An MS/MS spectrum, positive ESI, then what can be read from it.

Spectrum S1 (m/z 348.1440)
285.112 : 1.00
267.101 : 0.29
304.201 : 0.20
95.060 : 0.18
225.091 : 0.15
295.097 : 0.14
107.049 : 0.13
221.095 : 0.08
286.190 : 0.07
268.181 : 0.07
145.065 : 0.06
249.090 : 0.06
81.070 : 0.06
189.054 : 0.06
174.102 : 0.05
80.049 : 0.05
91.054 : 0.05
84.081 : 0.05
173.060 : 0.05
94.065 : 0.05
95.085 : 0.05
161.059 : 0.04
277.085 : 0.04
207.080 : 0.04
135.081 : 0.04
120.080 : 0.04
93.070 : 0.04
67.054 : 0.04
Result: Ion C18H22NO6+, likely [M+NH4]+ of C18H18O6; structure open. RT 4.4 min.
Peaks:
- 295.097: C18H15O4+
- 285.112: C17H17O4+
- 277.085: C18H13O3+
- 267.101: C17H15O3+
- 249.090: C17H13O2+
- 225.091: C15H13O2+
- 221.095: C16H13O+
- 189.054: C11H9O3+
- 173.060: C11H9O2+
- 161.059: C10H9O2+
- 145.065: C10H9O+
- 107.049: C7H7O+
- 95.085: C7H11+
- 91.054: C7H7+
- 81.070: C6H9+
Possible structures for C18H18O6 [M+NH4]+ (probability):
- 0.08 2,3-bis(4-methylphenoxy)butanedioic acid, Cc1ccc(OC(C(=O)O)C(Oc2ccc(C)cc2)C(=O)O)cc1
- 0.04 O=C(O)CCc1ccc(Oc2cc(CCC(=O)O)ccc2O)cc1
- 0.03 2,2-bis[(2-hydroxyphenyl)methyl]butanedioic acid, O=C(O)CC(Cc1ccccc1O)(Cc1ccccc1O)C(=O)O
- 0.85 none of these

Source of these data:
Species: Mus musculus
MS platform: Q Exactive
This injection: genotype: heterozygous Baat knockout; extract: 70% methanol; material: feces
Title: BAAT knockout mouse metabolome
